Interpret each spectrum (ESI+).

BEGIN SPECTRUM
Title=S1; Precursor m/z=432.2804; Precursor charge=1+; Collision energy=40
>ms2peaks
87.0444 = 6 <C4H7O2+>
89.0600 = 100 <C4H9O2+ from *CCOCCO>
133.0862 = 50 <C6H13O3+ from *CCOCCOCCO>
177.1123 = 8 <C8H17O4+ from *CCOCCOCCOCCO>
END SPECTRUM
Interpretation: Likely Nonaethylene glycol, OCCOCCOCCOCCOCCOCCOCCOCCOCCO (C18H38O10, [M+NH4]+). Class: Organooxygen compounds. (p = 0.87). It comes off at 5.3 min.
Possible structures for C18H38O10 [M+NH4]+ (probability): Nonaethylene glycol, OCCOCCOCCOCCOCCOCCOCCOCCOCCO: 87%; none of these: 13%

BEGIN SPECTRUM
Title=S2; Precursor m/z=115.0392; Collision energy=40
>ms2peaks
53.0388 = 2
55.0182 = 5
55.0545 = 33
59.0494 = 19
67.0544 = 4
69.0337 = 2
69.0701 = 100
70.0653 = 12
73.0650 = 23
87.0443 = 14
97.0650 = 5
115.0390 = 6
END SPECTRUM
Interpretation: Unknown. The spectrum may be mixed. It comes off at 4.5 min.

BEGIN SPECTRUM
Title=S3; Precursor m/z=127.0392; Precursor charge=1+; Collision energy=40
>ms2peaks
51.0233 = 2 <C4H3+ (C2H4O3 lost)>
53.0389 = 25 <C4H5+ (C2H2O3 lost)>
54.0342 = 2
55.0181 = 9 <C3H3O+ (C3H4O2 lost)>
55.0546 = 2 <C4H7+ (C2O3 lost)>
56.0498 = 3
57.0337 = 1
67.0182 = 1
67.0548 = 1
68.9977 = 2 <C3HO2+ (C3H6O lost)>
71.0132 = 1
71.0494 = 2 <C4H7O+ (C2O2 lost)>
79.0545 = 8
81.0339 = 6 <C5H5O+ (CH2O2 lost)>
81.0453 = 1
81.0702 = 31
82.0294 = 1
84.0447 = 2
99.0444 = 1 <C5H7O2+ (CO lost)>
109.0288 = 8 <C6H5O2+ (H2O lost)>
110.0242 = 2
127.0393 = 100 <C6H7O3+ precursor>
END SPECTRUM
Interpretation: The ion is C6H7O3+. Class: Pyrans. (p = 1.00). It comes off at 5.5 min.

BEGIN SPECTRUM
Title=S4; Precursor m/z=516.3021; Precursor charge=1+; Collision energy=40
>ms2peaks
55.0545 = 6 <C4H7+>
59.0496 = 4
69.0338 = 34 <C4H5O+>
73.0287 = 8 <C3H5O2+>
81.0340 = 5 <C5H5O+>
83.0494 = 25 <C5H7O+>
87.0443 = 58 <C4H7O2+>
89.0600 = 100 <C4H9O2+>
95.0495 = 6 <C6H7O+>
99.0443 = 54 <C5H7O2+>
111.0443 = 21 <C6H7O2+>
125.0600 = 11 <C7H9O2+>
129.0551 = 4
131.0707 = 5 <C6H11O3+>
133.0861 = 39 <C6H13O3+>
137.0603 = 4 <C8H9O2+>
151.0966 = 5 <C6H15O4+>
155.0703 = 14 <C8H11O3+>
173.0815 = 4 <C8H13O4+>
177.1123 = 6 <C8H17O4+>
195.1234 = 4 <C8H19O5+>
199.0973 = 3
END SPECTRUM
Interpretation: Ion formula probably C22H46NO12+. (p = 0.69). It comes off at 5.5 min.
Possible structures for C22H42O12 [M+NH4]+ (probability): OCCOCCOCCOCCOC1COC2C(OCCOCCOCCOCCO)COC12: 28%; O=C(CCCCC(=O)OCCOCCOCCOCCO)OCCOCCOCCOCCO: 6%; OCCOCCOCCOCCOCCOC1COC2C(OCCOCCOCCO)COC12 (in silico): 3%; none of these: 63%

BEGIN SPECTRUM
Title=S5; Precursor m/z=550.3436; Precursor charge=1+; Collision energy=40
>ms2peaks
57.0338 = 9 <C3H5O+>
59.0496 = 3
87.0444 = 13 <C4H7O2+>
89.0600 = 100 <C4H9O2+>
99.0444 = 2
101.0600 = 10 <C5H9O2+>
133.0862 = 34 <C6H13O3+>
145.0860 = 6 <C7H13O3+>
177.1119 = 3
END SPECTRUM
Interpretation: [M+NH4]+ of C23H48O13; a weak lead is OCCOCCOCCOCC(COCCOCCO)(COCCOCCO)COCCOCCO or something close to it. (p = 0.51). It comes off at 5.6 min.

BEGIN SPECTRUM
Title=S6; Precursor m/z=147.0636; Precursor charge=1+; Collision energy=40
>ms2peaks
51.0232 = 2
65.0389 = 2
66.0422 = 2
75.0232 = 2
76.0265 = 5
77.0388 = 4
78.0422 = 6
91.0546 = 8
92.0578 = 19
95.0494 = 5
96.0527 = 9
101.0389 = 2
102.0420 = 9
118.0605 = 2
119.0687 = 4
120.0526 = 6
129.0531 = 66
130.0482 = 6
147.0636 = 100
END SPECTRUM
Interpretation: The ion is C9H8NO+. The selected precursor is its M+1 isotope peak. It comes off at 4.9 min.

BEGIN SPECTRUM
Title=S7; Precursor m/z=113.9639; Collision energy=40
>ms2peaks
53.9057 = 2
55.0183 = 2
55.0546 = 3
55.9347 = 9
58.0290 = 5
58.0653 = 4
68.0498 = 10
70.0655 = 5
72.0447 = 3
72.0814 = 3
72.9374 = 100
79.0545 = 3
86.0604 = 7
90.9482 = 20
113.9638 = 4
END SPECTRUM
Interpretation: Probably not a sample metabolite as such: iron adduct ion, FeC2H4NO+. (p = 0.97) The spectrum may be mixed. It comes off at 5.4 min.

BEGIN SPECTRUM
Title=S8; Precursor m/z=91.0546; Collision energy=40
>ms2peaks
56.9650 = 23
57.9350 = 13
63.0233 = 5 <C5H3+ (C2H4 lost)>
65.0388 = 56 <C5H5+ (C2H2 lost)>
67.0700 = 5
91.0545 = 100 <C7H7+ precursor>
END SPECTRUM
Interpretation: The ion is C7H7+. A better scan would help confirm this. (p = 0.97). It comes off at 5.5 min.

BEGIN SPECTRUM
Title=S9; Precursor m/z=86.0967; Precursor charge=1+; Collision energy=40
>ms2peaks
56.0498 = 8 <C3H6N+ (C2H6 lost)>
57.0576 = 7
69.0336 = 7
69.0702 = 10 <C5H9+ (NH3 lost)>
86.0967 = 100 <C5H12N+ precursor>
END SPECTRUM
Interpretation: Ion C5H12N+, likely [M+H]+ of C5H11N; structure open. (p = 0.71). It comes off at 4.7 min.

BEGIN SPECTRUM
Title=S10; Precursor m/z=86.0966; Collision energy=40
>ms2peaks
56.0498 = 9 <C3H6N+ (C2H6 lost)>
57.0577 = 6
69.0340 = 9
69.0703 = 15 <C5H9+ (NH3 lost)>
86.0967 = 100 <C5H12N+ precursor>
END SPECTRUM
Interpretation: Ion C5H12N+, likely [M+H]+ of C5H11N; structure open. (p = 0.71). It comes off at 5.4 min.

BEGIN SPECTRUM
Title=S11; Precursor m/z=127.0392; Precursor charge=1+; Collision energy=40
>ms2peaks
51.0232 = 1 <C4H3+ (C2H4O3 lost)>
53.0389 = 25 <C4H5+ (C2H2O3 lost)>
54.0343 = 2
55.0181 = 8 <C3H3O+ (C3H4O2 lost)>
55.0545 = 1 <C4H7+ (C2O3 lost)>
56.0498 = 2
57.0338 = 1 <C3H5O+ (C3H2O2 lost)>
67.0181 = 1 <C4H3O+ (C2H4O2 lost)>
67.0547 = 1
68.9974 = 1 <C3HO2+ (C3H6O lost)>
71.0130 = 2 <C3H3O2+ (C3H4O lost)>
71.0495 = 2 <C4H7O+ (C2O2 lost)>
79.0545 = 8
81.0338 = 6 <C5H5O+ (CH2O2 lost)>
81.0450 = 2
81.0702 = 26
82.0292 = 1
84.0445 = 1
99.0443 = 1
109.0287 = 10 <C6H5O2+ (H2O lost)>
110.0240 = 3
127.0392 = 100 <C6H7O3+ precursor>
END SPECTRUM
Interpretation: The ion is C6H7O3+. Class: Pyrans. (p = 1.00). It comes off at 4.6 min.

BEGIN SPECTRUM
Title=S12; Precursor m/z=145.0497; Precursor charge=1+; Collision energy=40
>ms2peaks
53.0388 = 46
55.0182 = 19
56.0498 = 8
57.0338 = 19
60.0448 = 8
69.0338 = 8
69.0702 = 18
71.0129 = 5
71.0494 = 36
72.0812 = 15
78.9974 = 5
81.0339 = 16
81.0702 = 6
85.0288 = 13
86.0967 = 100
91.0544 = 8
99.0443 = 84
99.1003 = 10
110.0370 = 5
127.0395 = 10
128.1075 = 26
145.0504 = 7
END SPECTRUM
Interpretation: Neutral losses: CH2O2 to 99.0443, C2H4O2 to 85.0288, CH2O2 + H2O to 81.0339, C2H2O3 to 71.0494. It comes off at 5.1 min.

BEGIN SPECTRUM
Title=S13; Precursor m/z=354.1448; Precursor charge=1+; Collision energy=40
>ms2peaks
67.0545 = 7 <C5H7+>
70.0656 = 8 <C4H8N+>
84.0809 = 8 <C5H10N+>
86.0970 = 5 <C5H12N+>
94.0655 = 15 <C6H8N+>
98.0966 = 22 <C6H12N+>
122.0603 = 22 <C7H8NO+>
130.0654 = 100 <C9H8N+>
132.0808 = 6 <C9H10N+>
134.0604 = 52 <C8H8NO+>
136.0759 = 15 <C8H10NO+>
146.0602 = 9 <C9H8NO+>
149.0712 = 6 <C8H9N2O+>
150.0551 = 98 <C8H8NO2+>
152.0709 = 72 <C8H10NO2+>
159.0926 = 14 <C10H11N2+ (C9H9NO4 lost)>
161.0721 = 9 <C9H9N2O+ (C10H11NO3 lost)>
163.0867 = 42 <C9H11N2O+ (C10H9NO3 lost)>
181.0965 = 10
225.0864 = 12
281.1260 = 5
339.1037 = 6
END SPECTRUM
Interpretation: Ion C19H20N3O4+, likely [M+H]+ of C19H19N3O4; structure open. (p = 0.83). It comes off at 5.3 min.
Possible structures for C19H19N3O4 [M+H]+ (probability): Cc1ncc(CO)c(C2NC(C(=O)O)Cc3c2[nH]c2ccccc32)c1O: 46%; Cc1ncc(CO)c(C=NC(Cc2c[nH]c3ccccc23)C(=O)O)c1O: 9%; O=C(O)C1=CC(=CC=NC(Cc2c[nH]c3ccccc23)C(=O)O)CCN1: 3%; none of these: 42%

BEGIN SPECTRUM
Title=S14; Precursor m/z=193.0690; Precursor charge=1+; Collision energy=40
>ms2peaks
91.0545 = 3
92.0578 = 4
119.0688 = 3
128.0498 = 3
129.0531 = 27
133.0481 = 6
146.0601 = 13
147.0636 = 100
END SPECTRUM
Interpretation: The ion is C10H10NO3+. The selected precursor is its M+1 isotope peak. It comes off at 4.9 min.

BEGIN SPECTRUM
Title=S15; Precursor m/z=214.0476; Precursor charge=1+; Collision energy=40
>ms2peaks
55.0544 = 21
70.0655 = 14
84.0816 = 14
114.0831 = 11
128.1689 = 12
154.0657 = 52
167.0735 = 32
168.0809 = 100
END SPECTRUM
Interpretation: The ion is C10H9NNaO3+. This ion alone may not settle the call. Much of the strong signal is not assigned to this ion. It comes off at 5.0 min.

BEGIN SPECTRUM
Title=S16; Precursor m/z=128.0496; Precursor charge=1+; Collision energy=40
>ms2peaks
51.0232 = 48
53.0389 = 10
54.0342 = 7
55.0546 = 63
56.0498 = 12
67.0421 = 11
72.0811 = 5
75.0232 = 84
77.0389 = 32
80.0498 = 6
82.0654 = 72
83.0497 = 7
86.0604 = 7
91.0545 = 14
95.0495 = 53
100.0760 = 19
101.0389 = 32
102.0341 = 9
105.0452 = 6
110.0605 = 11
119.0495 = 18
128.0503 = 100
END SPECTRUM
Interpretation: Ion formula probably C9H6N+. Possibly formed in the source. It comes off at 4.9 min.

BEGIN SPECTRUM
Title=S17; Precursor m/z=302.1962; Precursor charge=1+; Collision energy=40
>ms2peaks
55.0545 = 100 <C4H7+>
56.0498 = 16 <C3H6N+>
59.0494 = 13 <C3H7O+>
67.0546 = 7 <C5H7+>
70.0653 = 13 <C4H8N+>
79.0545 = 15 <C6H7+>
81.0702 = 14 <C6H9+>
82.0654 = 7 <C5H8N+>
83.0494 = 15 <C5H7O+>
84.0810 = 81 <C5H10N+>
93.0702 = 14 <C7H9+>
95.0859 = 6 <C7H11+>
100.0760 = 54 <C5H10NO+>
101.0598 = 25 <C5H9O2+>
112.0760 = 83 <C6H10NO+ (C9H18O4 lost)>
121.1015 = 5 <C9H13+ (C6H15NO5 lost)>
140.0707 = 38 <C7H10NO2+ (C8H18O3 lost)>
149.0967 = 6 <C10H13O+ (C5H15NO4 lost)>
159.0920 = 5
166.1230 = 6 <C10H16NO+ (C5H12O4 lost)>
184.1331 = 10 <C10H18NO2+ (C5H10O3 lost)>
302.1978 = 7 <C15H28NO5+ precursor>
END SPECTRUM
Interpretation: Ion formula probably C15H28NO5+. This spectrum alone may not be enough to confirm it. (p = 0.62). It comes off at 5.0 min.

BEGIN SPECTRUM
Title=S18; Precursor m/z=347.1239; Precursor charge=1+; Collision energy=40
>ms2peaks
55.0182 = 28 <C3H3O+>
65.0390 = 41 <C5H5+>
67.0545 = 43 <C5H7+>
70.0653 = 19 <C4H8N+>
72.0808 = 30 <C4H10N+>
84.0812 = 36 <C5H10N+>
84.9735 = 13
92.0496 = 100 <C6H6N+>
120.0445 = 34 <C7H6NO+>
138.0552 = 70 <C7H8NO2+>
158.8336 = 14
164.0708 = 39 <C9H10NO2+ (C8H9NO4 lost)>
166.0501 = 30 <C8H8NO3+ (C9H11NO3 lost)>
182.0809 = 32 <C9H12NO3+ (C8H7NO3 lost)>
189.0015 = 15
198.0917 = 33 <C13H12NO+ (C4H7NO5 lost)>
226.0863 = 29 <C14H12NO2+ (C3H7NO4 lost)>
241.0972 = 20 <C14H13N2O2+ (C3H6O4 lost)>
END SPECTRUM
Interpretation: Ion formula probably C17H19N2O6+. This spectrum alone may not be enough to confirm it. (p = 0.58). It comes off at 4.6 min.

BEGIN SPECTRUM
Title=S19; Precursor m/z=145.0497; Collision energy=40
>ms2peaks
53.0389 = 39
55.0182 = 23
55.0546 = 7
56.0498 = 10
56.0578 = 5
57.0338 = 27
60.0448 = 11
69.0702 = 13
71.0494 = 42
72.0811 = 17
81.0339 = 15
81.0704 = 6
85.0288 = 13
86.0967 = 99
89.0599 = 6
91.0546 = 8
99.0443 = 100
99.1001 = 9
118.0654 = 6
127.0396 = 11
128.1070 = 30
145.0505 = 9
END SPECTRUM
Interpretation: Neutral losses: CH2O2 to 99.0443, C2H4O2 to 85.0288, CH2O2 + H2O to 81.0339, C2H2O3 to 71.0494. It comes off at 4.4 min.

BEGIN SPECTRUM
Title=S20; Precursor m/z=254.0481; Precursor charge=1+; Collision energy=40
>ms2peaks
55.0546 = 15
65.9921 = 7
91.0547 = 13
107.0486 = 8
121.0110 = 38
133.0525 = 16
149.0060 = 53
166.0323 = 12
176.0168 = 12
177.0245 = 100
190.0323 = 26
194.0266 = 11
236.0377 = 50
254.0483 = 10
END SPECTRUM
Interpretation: Neutral losses: H2O to 236.0377, C2H4O2 to 194.0266, CH2O2 + H2O to 190.0323. Candidate ion formulas, none certain: C11H12NO4S+ (86% of fragment height). Top candidate: [M+H]+ of C11H11NO4S. Assuming C11H12NO4S+: fragments: 236.0377 C11H10NO3S+, 194.0266 C9H8NO2S+, 190.0323 C10H8NOS+, 176.0168 C9H6NOS+, 166.0323 C8H8NOS+, 149.0060 C8H5OS+, 121.0110 C7H5S+, 107.0486 C7H7O+, 91.0547 C7H7+, 55.0546 C4H7+. It comes off at 5.0 min.

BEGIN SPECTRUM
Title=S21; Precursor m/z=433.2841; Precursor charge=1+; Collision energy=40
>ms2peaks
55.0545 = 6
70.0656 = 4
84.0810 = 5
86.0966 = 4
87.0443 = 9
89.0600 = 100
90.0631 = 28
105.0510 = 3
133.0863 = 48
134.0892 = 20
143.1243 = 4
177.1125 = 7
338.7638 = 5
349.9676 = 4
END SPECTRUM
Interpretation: Likely Nonaethylene glycol, OCCOCCOCCOCCOCCOCCOCCOCCOCCO (C18H38O10, [M+NH4]+). Class: Organooxygen compounds. The selected precursor is its M+1 isotope peak. (p = 0.82). It comes off at 5.3 min.

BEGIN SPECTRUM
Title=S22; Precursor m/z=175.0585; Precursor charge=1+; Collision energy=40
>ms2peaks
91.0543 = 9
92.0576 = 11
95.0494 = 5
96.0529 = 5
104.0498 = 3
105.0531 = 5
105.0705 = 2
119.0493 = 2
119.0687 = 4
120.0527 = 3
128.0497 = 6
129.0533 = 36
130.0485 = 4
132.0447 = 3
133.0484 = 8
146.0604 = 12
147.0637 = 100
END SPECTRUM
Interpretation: The ion is C10H8NO2+. The selected precursor is its M+1 isotope peak. It comes off at 5.0 min.

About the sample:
Source: Homo sapiens
MS platform: Thermo Fusion Tribrid Orbitrap
Sample metadata: extract: 80% methanol with 0.1% formic acid; material: feces; treatment: defined diet; chromatography: Reversed phase; BEH C18 column (2.1 × 100 mm, 1.7 µm particle size; )
Study: Global profiling for human feces
